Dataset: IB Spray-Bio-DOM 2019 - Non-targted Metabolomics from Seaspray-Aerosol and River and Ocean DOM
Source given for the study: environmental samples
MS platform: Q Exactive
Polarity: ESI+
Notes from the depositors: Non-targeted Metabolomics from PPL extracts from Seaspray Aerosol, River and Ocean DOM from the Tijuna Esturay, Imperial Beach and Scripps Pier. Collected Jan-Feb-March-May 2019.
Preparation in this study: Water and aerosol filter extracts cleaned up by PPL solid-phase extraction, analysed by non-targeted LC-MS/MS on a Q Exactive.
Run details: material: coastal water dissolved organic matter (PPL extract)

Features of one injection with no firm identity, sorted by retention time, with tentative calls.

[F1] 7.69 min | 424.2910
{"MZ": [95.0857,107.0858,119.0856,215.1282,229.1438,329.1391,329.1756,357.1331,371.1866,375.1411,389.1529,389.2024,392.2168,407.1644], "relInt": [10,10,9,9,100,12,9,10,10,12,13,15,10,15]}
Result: Fragments with one fitting formula: 119.0856 C9H11+, 107.0858 C8H11+, 95.0857 C7H11+. Formula candidates: C20H42NO8+, score 0.09. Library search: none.

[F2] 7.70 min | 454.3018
{"MZ": [81.0702,89.0599,95.0857,109.1014,133.0862,137.1327,155.1068,199.1331,215.1281,243.1596,283.1752,359.1484,419.1610,419.2649], "relInt": [8,23,13,7,14,7,16,48,6,100,6,6,6,9], "label": ["C6H9+","C4H9O2+","C7H11+","C8H13+","C6H13O3+","C10H17+","C9H15O2+","C11H19O3+","C11H19O4+","C13H23O4+","C12H27O7+ (C9H17NO2 lost)","","","C21H39O8+ (H2O + NH3 lost)"]}
Result: Likely formula C21H40O9 ([M+NH4]+, ion C21H44NO9+). A better scan would help confirm this.

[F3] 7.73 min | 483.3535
{"MZ": [81.0702,93.0703,99.0806,109.0649,115.0756,117.0912,119.0856,123.0807,125.0963,131.0705,161.0964,175.1333,199.1123,233.1745], "relInt": [5,5,6,5,11,100,5,6,5,5,5,31,5,6], "label": ["C6H9+","C7H9+","C6H11O+","C7H9O+","C6H11O2+","C6H13O2+","C9H11+","C8H11O+","C8H13O+","C6H11O3+","C11H13O+","C9H19O3+","C14H15O+","C12H25O4+"]}
Result: Likely PPG (8), CC(O)COC(C)COC(C)COC(C)COC(C)COC(C)COC(C)COC(C)CO or a close isomer (C24H50O9, [M+H]+).
Candidates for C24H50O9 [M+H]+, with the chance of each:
- PPG (8), CC(O)COC(C)COC(C)COC(C)COC(C)COC(C)COC(C)COC(C)CO 31%
- CC(O)COC(C)COC(C)COC(C)COCC(C)OCC(C)OCC(C)OCC(C)O 6%
- none of these 63%

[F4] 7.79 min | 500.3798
{"MZ": [97.0649,99.0806,101.0962,115.0756,117.0549,117.0912,131.0705,143.1069,145.0861,175.1331,233.1751,251.1854,291.2170,483.3536], "relInt": [3,5,4,15,5,100,10,16,3,45,16,3,4,6], "label": ["","C6H11O+","","C6H11O2+","C5H9O3+","C6H13O2+","C6H11O3+","C8H15O2+","","C9H19O3+","C12H25O4+","","","C24H51O9+ (NH3 lost)"]}
Result: Likely PPG (8), CC(O)COC(C)COC(C)COC(C)COC(C)COC(C)COC(C)COC(C)CO or a close isomer (C24H50O9, [M+NH4]+).
Candidates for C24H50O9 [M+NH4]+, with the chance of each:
- PPG (8), CC(O)COC(C)COC(C)COC(C)COC(C)COC(C)COC(C)COC(C)CO 41%
- CC(O)COC(C)COC(C)COC(C)COCC(C)OCC(C)OCC(C)OCC(C)O 11%
- OCCCOCCCOCCCOCCCOCCCOCCCOCCCOCCCO 7%
- none of these 41%

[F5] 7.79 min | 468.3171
{"MZ": [89.0598,107.0857,117.0548,125.0963,133.0860,135.0805,215.1283,229.1438,243.1596,391.2323,401.1547,419.1673,433.1796,468.3219], "relInt": [4,5,5,4,4,4,7,100,28,6,5,4,6,11], "label": ["C4H9O2+","C8H11+","C5H9O3+","","C6H13O3+","C9H11O+","C11H19O4+","C12H21O4+","C13H23O4+","C19H35O8+ (C3H11NO lost)","","","","C22H46NO9+ (precursor)"]}
Result: Likely formula C22H42O9 ([M+NH4]+, ion C22H46NO9+).

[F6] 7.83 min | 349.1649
{"MZ": [107.0856,183.1169,229.1231,243.1387,271.1333,285.1492,285.1853,289.1439,303.1593,313.1805,317.1390,331.1540,331.1909,349.1641], "relInt": [32,35,39,43,48,35,37,37,40,32,34,58,61,100], "label": ["C8H11+","C14H15+ (C5H10O6 lost)","C15H17O2+ (C4H8O4 lost)","C16H19O2+ (C3H6O4 lost)","C17H19O3+ (C2H6O3 lost)","C18H21O3+ (CH2O2 + H2O lost)","","C17H21O4+ (C2H4O2 lost)","C18H23O4+ (CH2O2 lost)","","C18H21O5+ (CH4O lost)","C19H23O5+ (H2O lost)","","C19H25O6+ (precursor)"]}
Result: The ion is C19H25O6+.

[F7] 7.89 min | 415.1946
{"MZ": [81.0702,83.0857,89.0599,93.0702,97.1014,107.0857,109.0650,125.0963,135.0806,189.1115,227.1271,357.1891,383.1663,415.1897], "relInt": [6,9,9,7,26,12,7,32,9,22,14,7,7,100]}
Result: Fragments with one fitting formula: 135.0806 C9H11O+, 125.0963 C8H13O+, 109.0650 C7H9O+, 107.0857 C8H11+, 97.1014 C7H13+, 93.0702 C7H9+, 89.0599 C4H9O2+, 83.0857 C6H11+, 81.0702 C6H9+. Commonly read as 89.0599 (polyethylene glycol unit), though other structures fit. No confident formula. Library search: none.

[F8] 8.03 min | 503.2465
{"MZ": [95.0854,107.0856,109.0651,109.1014,119.0856,133.1015,135.0804,161.0957,261.1312,275.1099,319.1365,445.2409,471.2223,503.2476], "relInt": [1,1,1,1,1,1,1,1,3,1,23,10,2,100], "label": ["C7H11+","C8H11+","C7H9O+","C8H13+","C9H11+","","C9H11O+","","C10H22NaO6+","C10H20NaO7+","C12H24NaO8+ (C10H16O3 lost)","C20H38NaO9+ (C2H2O2 lost)","","C22H40NaO11+ (precursor)"]}
Result: Ion formula probably C22H40NaO11+.

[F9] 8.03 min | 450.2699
{"MZ": [83.0857,97.1013,107.0857,125.0962,135.0806,153.0911,171.1017,189.1123,216.1751,227.1280,245.1385,256.1914,397.2234,415.2335], "relInt": [8,26,11,46,8,6,9,48,7,100,41,6,23,64], "label": ["C6H11+","C7H13+","C8H11+","C8H13O+","C9H11O+","C9H13O2+","C9H15O3+","C9H17O4+","C15H22N+","C12H19O4+","C12H21O5+","C14H26NO3+ (C7H14O6 lost)","C21H33O7+ (2 H2O + NH3 lost)","C21H35O8+ (H2O + NH3 lost)"]}
Result: Ion formula probably C21H40NO9+.

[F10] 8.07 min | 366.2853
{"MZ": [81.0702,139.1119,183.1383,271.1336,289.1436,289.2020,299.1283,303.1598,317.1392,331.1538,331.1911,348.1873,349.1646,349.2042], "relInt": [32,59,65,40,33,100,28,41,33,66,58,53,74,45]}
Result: Likely formula C18H36O6 ([M+NH4]+, ion C18H40NO6+). Some main peaks are unassigned, so the spectrum may be mixed.

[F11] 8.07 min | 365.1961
{"MZ": [171.1169,199.1119,216.1313,217.1225,245.1174,273.1852,287.1283,287.1643,301.1802,319.1911,329.1752,347.1858,348.2133,365.1965], "relInt": [32,33,35,37,33,36,36,37,55,36,31,100,40,52], "label": ["C13H15+ (C7H14O6 lost)","C14H15O+ (C6H14O5 lost)","","C14H17O2+ (C6H12O4 lost)","C15H17O3+ (C5H12O3 lost)","C18H25O2+ (C2H4O4 lost)","C17H19O4+ (C3H10O2 lost)","C18H23O3+ (C2H6O3 lost)","C19H25O3+ (CH2O2 + H2O lost)","C19H27O4+ (CH2O2 lost)","C20H25O4+ (2 H2O lost)","C20H27O5+ (H2O lost)","","C20H29O6+ (precursor)"]}
Result: Likely formula C20H28O6 ([M+H]+, ion C20H29O6+).

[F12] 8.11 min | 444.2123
{"MZ": [100.0394,135.0805,145.1014,147.0806,161.0963,173.0963,234.1128,427.1870], "relInt": [3,6,2,4,6,20,100,28], "label": ["","C9H11O+","","","C11H13O+","C12H13O+","C13H16NO3+ from *C(C)(C)c1ccc(OCC2CNC(=O)O2)cc1","C23H27N2O6+ (NH3 lost)"]}
Result: Likely CC(C)(c1ccc(OCC2CNC(=O)O2)cc1)c1ccc(OCC2CNC(=O)O2)cc1 (C23H26N2O6, [M+NH4]+).
Candidates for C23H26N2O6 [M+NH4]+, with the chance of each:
- CC(C)(c1ccc(OCC2CNC(=O)O2)cc1)c1ccc(OCC2CNC(=O)O2)cc1 73%
- none of these 27%

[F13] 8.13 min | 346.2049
{"MZ": [110.0602,128.0708,135.0806,136.0840,158.0636,159.0476,176.0741,194.0847,234.1128,235.1161,297.1340,298.2017,328.1944,346.2047], "relInt": [29,19,90,77,30,8,100,70,26,55,8,38,24,58], "label": ["C6H8NO+","C6H10NO2+","C9H11O+","","C7H12NOS+ (C10H20O3 lost)","C7H11O2S+ (C10H21NO2 lost)","C7H14NO2S+ (C10H18O2 lost)","C7H16NO3S+ (C10H16O lost)","","C14H19OS+ (C3H13NO3 lost)","","C16H28NO4+ (CH4S lost)","C17H30NO3S+ (H2O lost)","C17H32NO4S+ (precursor)"]}
Result: Ion formula probably C17H32NO4S+. A better scan would help confirm this.

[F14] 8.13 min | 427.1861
{"MZ": [93.0700,95.0867,100.0405,119.0856,121.1012,135.0805,145.0648,145.1013,147.0806,155.0867,161.0962,173.0963,215.1073,234.1128], "relInt": [2,2,4,3,3,9,2,4,7,2,9,25,2,100], "label": ["","","","","","C9H11O+","","","C10H11O+","","C11H13O+","C12H13O+","","C13H16NO3+ (C10H11NO3 lost)"]}
Result: Tentatively CC(C)(c1ccc(OCC2CNC(=O)O2)cc1)c1ccc(OCC2CNC(=O)O2)cc1 (C23H26N2O6, [M+H]+).
Candidates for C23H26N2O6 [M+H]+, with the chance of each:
- CC(C)(c1ccc(OCC2CNC(=O)O2)cc1)c1ccc(OCC2CNC(=O)O2)cc1 53%
- none of these 47%

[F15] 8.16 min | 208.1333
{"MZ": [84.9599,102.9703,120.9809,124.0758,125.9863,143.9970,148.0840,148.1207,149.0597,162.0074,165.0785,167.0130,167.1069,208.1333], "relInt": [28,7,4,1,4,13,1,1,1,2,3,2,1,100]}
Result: Ion formula probably C12H18NO2+.

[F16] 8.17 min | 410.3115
{"MZ": [89.0599,121.1013,133.0861,139.1119,171.1383,183.1382,195.1231,201.1484,245.1751,333.2279,365.2541,375.1810,393.1923,410.3138], "relInt": [48,25,26,78,17,97,29,21,32,100,73,19,18,32], "label": ["C4H9O2+","C9H13+","C6H13O3+","C9H15O+","C10H19O2+","C11H19O2+","C8H19O5+","C11H21O3+","","C17H33O6+ (C3H11NO lost)","C18H37O7+ (C2H7N lost)","","","C20H44NO7+ (precursor)"]}
Result: Ion formula probably C20H44NO7+. This ion alone may not settle the call.

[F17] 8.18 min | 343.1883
{"MZ": [83.0857,89.0598,98.9843,101.0962,107.0857,124.9999,143.0106,169.0262,173.0963,187.0368,199.0732,243.0995,299.1631,325.2127], "relInt": [53,13,94,63,4,34,92,7,4,10,31,100,4,4], "label": ["C6H11+","C4H9O2+","H4O4P+","C6H13O+","","C2H6O4P+","C2H8O5P+","C4H10O5P+ (C10H22O2 lost)","C12H13O+ (C2H19O6P lost)","C4H12O6P+ (C10H20O lost)","C6H16O5P+ (C8H16O2 lost)","C8H20O6P+ (C6H12O lost)","",""]}
Result: Tentatively bis(2-butoxyethyl) 2-hydroxyethyl phosphate, CCCCOCCOP(=O)(OCCO)OCCOCCCC (C14H31O7P, [M+H]+).
Candidates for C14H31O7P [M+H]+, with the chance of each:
- bis(2-butoxyethyl) 2-hydroxyethyl phosphate, CCCCOCCOP(=O)(OCCO)OCCOCCCC 63%
- CCCCOCCOCCOP(=O)(O)OCCOCCCC (in silico) 5%
- none of these 32%

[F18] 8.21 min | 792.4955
{"MZ": [87.0442,89.0598,97.1013,125.0963,133.0860,177.1124,215.1280,229.1438], "relInt": [3,21,5,8,12,3,4,100], "label": ["","C4H9O2+","C7H13+","C8H13O+","C6H13O3+","","","C12H21O4+"]}
Result: Likely formula C36H70O17 ([M+NH4]+, ion C36H74NO17+).
Candidates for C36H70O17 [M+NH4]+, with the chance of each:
- COC(=O)CCCCCCCC(=O)OCCOCCOCCOCCOCCOCCOCCOCCOCCOCCOCCOCCOCCO (in silico) 13%
- O=C(O)CCCCCCCCC(=O)OCCOCCOCCOCCOCCOCCOCCOCCOCCOCCOCCOCCOCCO (in silico) 3%
- none of these 84%

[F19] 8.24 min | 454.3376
{"MZ": [83.0858,89.0598,117.0547,121.1014,133.0860,139.1119,171.1380,183.1023,183.1381,215.1281,239.1489,377.2539,409.2799,454.3393], "relInt": [6,16,15,7,13,22,6,7,26,100,6,17,14,10], "label": ["C6H11+","C4H9O2+","C5H9O3+","C9H13+","C6H13O3+","C9H15O+","C10H19O2+","C10H15O3+","C11H19O2+","C11H19O4+","C10H23O6+","C19H37O7+ (C3H11NO lost)","C20H41O8+ (C2H7N lost)","C22H48NO8+ (precursor)"]}
Result: Likely formula C22H44O8 ([M+NH4]+, ion C22H48NO8+).

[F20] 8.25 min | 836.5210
{"MZ": [87.0442,89.0598,97.1013,107.0856,125.0962,133.0860,177.1125,215.1280,229.1438], "relInt": [3,22,5,2,8,13,4,3,100], "label": ["","C4H9O2+","C7H13+","","C8H13O+","C6H13O3+","","","C12H21O4+"]}
Result: Likely formula C38H74O18 ([M+NH4]+, ion C38H78NO18+).
Candidates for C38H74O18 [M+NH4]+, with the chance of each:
- COC(=O)CCCCCCCC(=O)OCCOCCOCCOCCOCCOCCOCCOCCOCCOCCOCCOCCOCCOCCO (in silico) 14%
- O=C(O)CCCCCCCCC(=O)OCCOCCOCCOCCOCCOCCOCCOCCOCCOCCOCCOCCOCCOCCO (in silico) 4%
- none of these 82%

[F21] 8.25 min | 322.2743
{"MZ": [101.0598,116.0707,118.0863,121.1012,130.0864,139.1118,184.1333,186.1490,198.1490,243.1593,252.1961,254.2117,273.1700,322.2743], "relInt": [80,15,62,10,44,11,56,42,21,58,42,91,21,100], "label": ["C5H9O2+","C5H10NO2+","C5H12NO2+","C9H13+","C6H12NO2+ (C14H24 lost)","C9H15O+ (C11H21NO lost)","C10H18NO2+ (C10H18 lost)","C10H20NO2+ (C10H16 lost)","C11H20NO2+ (C9H16 lost)","","C15H26NO2+ (C5H10 lost)","C15H28NO2+ (C5H8 lost)","","C20H36NO2+ (precursor)"]}
Result: Ion formula probably C20H36NO2+.

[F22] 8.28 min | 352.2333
{"MZ": [81.0701,87.0442,95.0857,103.0391,103.0755,119.0704,121.1013,139.1119,157.1224,183.1381,245.1751,275.1870,317.1751,335.1864], "relInt": [7,10,6,16,100,7,15,29,7,10,62,13,8,6], "label": ["C6H9+","C4H7O2+","C7H11+","C4H7O3+","C5H11O2+","C5H11O3+","C9H13+","C9H15O+","C9H17O2+ (C7H17NO5 lost)","C11H19O2+ (C5H15NO5 lost)","C13H25O4+ (C3H9NO3 lost)","","",""]}
Result: Ion formula probably C16H34NO7+.

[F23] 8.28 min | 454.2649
{"MZ": [81.0701,89.0598,90.0631,93.0700,117.0547,121.1012,122.1046,133.0860,134.0893,139.1118,140.1152,183.1381,184.1415,215.1281], "relInt": [11,51,10,9,17,15,9,22,8,39,24,27,25,100], "label": ["C6H9+","C4H9O2+","","C7H9+","C5H9O3+","C9H13+","","C6H13O3+","","C9H15O+","","C11H19O2+","","C11H19O4+"]}
Result: Likely formula C20H36O10 ([M+NH4]+, ion C20H40NO10+).

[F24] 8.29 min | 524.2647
{"MZ": [95.0493,146.0964,147.1044,148.1122,160.1122,183.1038,198.1279,394.2381,420.2538,436.2487,464.2437,524.2648], "relInt": [1,1,5,2,2,1,5,10,24,44,4,100], "label": ["","","C10H13N+•","C10H14N+","","","C14H16N+","C25H32NO3+ (C5H6O4 lost)","C27H34NO3+ (C3H4O4 lost)","C27H34NO4+ (C3H4O3 lost)","C28H34NO5+ (C2H4O2 lost)","C30H38NO7+ (precursor)"]}
Result: Ion formula probably C30H38NO7+.

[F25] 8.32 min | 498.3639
{"MZ": [81.0702,89.0599,90.0631,93.0701,117.0547,121.1013,133.0860,139.1119,140.1152,171.1381,183.1382,184.1415,215.1282,229.1433], "relInt": [10,42,7,8,24,14,25,38,16,9,28,13,100,7], "label": ["C6H9+","C4H9O2+","","C7H9+","C5H9O3+","C9H13+","C6H13O3+","C9H15O+","","C10H19O2+","C11H19O2+","","C11H19O4+","C12H21O4+"]}
Result: Likely formula C24H48O9 ([M+NH4]+, ion C24H52NO9+).

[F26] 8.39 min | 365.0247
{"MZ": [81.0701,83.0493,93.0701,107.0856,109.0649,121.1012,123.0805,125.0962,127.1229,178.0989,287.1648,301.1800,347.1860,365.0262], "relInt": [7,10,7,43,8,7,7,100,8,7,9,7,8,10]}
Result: Fragments with one fitting formula: 127.1229 C7H15N2+, 125.0962 C8H13O+, 123.0805 C8H11O+, 121.1012 C9H13+, 109.0649 C7H9O+, 107.0856 C8H11+, 93.0701 C7H9+, 83.0493 C5H7O+, 81.0701 C6H9+. No confident formula. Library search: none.

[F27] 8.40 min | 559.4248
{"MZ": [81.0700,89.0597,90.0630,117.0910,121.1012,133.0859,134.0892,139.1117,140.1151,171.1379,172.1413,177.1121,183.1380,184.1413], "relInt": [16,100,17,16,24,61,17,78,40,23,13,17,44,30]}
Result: Likely formula C27H56O10 ([M+NH4]+, ion C27H60NO10+). What was isolated is the M+1 isotope of that ion.

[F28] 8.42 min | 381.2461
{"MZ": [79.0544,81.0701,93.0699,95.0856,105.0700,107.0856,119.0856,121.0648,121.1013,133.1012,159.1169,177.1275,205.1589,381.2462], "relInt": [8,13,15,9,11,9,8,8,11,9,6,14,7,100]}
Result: Formula candidates: C22H37O3S+, score 0.54. Under C22H37O3S+: fragment formulas: 205.1589 C14H21O+, 177.1275 C12H17O+, 159.1169 C12H15+, 133.1012 C10H13+, 121.1013 C9H13+, 121.0648 C8H9O+, 119.0856 C9H11+, 107.0856 C8H11+, 105.0700 C8H9+, 95.0856 C7H11+, 93.0699 C7H9+, 81.0701 C6H9+, 79.0544 C6H7+. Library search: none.

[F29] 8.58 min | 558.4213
{"MZ": [89.0599,93.0704,115.0755,117.0548,117.0911,121.1014,131.0705,133.0861,139.1120,145.0862,171.1384,175.1331,183.1382,233.1751], "relInt": [33,9,23,89,100,13,34,21,24,32,10,40,18,15], "label": ["C4H9O2+","C7H9+","C6H11O2+","C5H9O3+","C6H13O2+","C9H13+","C6H11O3+","C6H13O3+","C9H15O+","C7H13O3+","C10H19O2+","C9H19O3+","C11H19O2+","C12H25O4+"]}
Result: [M+NH4]+ of C27H56O10; a weak lead is PPG (9), CC(O)COC(C)COC(C)COC(C)COC(C)COC(C)COC(C)COC(C)COC(C)CO or something close to it.
Candidates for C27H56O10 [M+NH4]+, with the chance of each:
- PPG (9), CC(O)COC(C)COC(C)COC(C)COC(C)COC(C)COC(C)COC(C)COC(C)CO 45%
- none of these 55%
